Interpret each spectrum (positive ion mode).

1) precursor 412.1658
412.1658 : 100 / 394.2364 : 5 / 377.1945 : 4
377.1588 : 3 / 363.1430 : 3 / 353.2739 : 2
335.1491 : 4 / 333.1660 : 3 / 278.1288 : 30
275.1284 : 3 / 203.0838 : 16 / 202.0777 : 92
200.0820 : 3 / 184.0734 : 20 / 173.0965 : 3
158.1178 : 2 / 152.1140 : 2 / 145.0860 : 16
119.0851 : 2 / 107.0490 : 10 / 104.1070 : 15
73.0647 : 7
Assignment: Tentatively Coelenteramide, O=C(Cc1ccc(O)cc1)Nc1ncc(-c2ccc(O)cc2)nc1Cc1ccccc1 (C25H21N3O3, [M+H]+). Likely class: Benzene and substituted derivatives. Retention time: 7.2 min.
Structure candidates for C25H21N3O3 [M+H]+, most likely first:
  Coelenteramide, O=C(Cc1ccc(O)cc1)Nc1ncc(-c2ccc(O)cc2)nc1Cc1ccccc1: 0.62
  not listed: 0.38
Peak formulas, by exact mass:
  412.1658: precursor
  278.1288: C17H16N3O+
  145.0860: C7H13O3+
  107.0490: C7H7O+
  73.0647: C4H9O+

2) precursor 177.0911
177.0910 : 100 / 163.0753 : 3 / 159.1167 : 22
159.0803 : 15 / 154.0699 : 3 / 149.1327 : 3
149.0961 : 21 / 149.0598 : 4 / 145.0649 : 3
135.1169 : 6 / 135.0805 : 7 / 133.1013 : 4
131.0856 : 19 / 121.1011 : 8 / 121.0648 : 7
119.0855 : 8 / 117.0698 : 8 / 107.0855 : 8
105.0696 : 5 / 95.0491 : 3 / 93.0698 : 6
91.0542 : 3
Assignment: The ion is C11H13O2+. Retention time: 7.2 min.
Structure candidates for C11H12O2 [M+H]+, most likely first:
  Cinnamyl acetate, CC(=O)OCC=Cc1ccccc1: 0.16
  not listed: 0.84
Peak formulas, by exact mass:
  177.0910: precursor
  163.0753: C10H11O2+
  159.0803: C11H11O+
  149.0961: C10H13O+
  149.0598: C9H9O2+
  145.0649: C10H9O+
  135.0805: C9H11O+
  133.1013: C10H13+
  131.0856: C10H11+
  121.1011: C9H13+
  121.0648: C8H9O+
  119.0855: C9H11+
  117.0698: C9H9+
  107.0855: C8H11+
  105.0696: C8H9+
  95.0491: C6H7O+
  93.0698: C7H9+
  91.0542: C7H7+

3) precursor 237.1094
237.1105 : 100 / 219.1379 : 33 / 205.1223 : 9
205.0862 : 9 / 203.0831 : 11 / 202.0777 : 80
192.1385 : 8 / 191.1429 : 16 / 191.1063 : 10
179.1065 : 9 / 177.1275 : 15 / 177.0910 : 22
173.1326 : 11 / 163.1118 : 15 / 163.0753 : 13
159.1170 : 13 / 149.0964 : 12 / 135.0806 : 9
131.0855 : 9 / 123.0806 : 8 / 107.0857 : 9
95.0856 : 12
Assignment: Best ion formula, uncertain: C11H18NaO4+. The call may need more than this one scan. Retention time: 7.3 min.

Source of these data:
Listed for the study as a whole: Synechococcus, environmental samples
MS platform: Orbitrap Exploris 480
Preparation in this study: Seawater DOM extracted by PPL SPE, mixed with Synechococcus methanol extract, redissolved in 50% methanol. Hypersil Gold C18 column, water/acetonitrile with 0.1% formic acid gradient, Orbitrap Exploris 480, HESI positive mode, MS2 DDA.
Sample: material: marine DOM extract only; method: Pos mode, MS2, Orbitrap Exploris 480, C18
Study: DOM Interlab Ring Trial LCMS - Lab 26
